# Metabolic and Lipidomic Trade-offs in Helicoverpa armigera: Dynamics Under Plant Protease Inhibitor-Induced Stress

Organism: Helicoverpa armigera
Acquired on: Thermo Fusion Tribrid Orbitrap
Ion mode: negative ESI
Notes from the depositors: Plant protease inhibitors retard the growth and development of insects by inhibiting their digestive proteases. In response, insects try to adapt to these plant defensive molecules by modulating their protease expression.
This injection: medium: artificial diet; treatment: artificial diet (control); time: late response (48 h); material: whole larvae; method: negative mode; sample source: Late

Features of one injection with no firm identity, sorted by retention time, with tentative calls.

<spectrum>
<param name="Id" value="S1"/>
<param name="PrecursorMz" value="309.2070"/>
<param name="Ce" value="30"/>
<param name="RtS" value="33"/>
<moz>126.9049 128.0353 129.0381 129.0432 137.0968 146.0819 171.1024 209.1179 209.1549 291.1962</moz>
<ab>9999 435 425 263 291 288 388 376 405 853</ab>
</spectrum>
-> Peaks explained: 291.1962 C18H27O3-, 209.1549 C13H21O2-. Ion formula C18H29O4-; adduct and structure open. Much of the strong signal is not assigned to this ion.

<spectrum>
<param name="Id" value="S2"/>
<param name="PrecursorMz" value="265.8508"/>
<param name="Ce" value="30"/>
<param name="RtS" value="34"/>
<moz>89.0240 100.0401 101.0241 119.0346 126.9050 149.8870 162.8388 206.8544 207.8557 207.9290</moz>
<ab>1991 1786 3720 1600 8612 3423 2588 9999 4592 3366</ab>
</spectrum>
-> Reads as inorganic or metal-containing ion. Estimated probability 0.65. The spectrum may be mixed.

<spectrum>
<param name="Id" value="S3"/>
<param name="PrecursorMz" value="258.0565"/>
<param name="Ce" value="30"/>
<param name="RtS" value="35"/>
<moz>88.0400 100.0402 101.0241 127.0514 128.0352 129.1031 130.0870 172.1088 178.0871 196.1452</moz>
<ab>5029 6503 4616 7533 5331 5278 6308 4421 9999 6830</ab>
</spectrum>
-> No formula scored well. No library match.
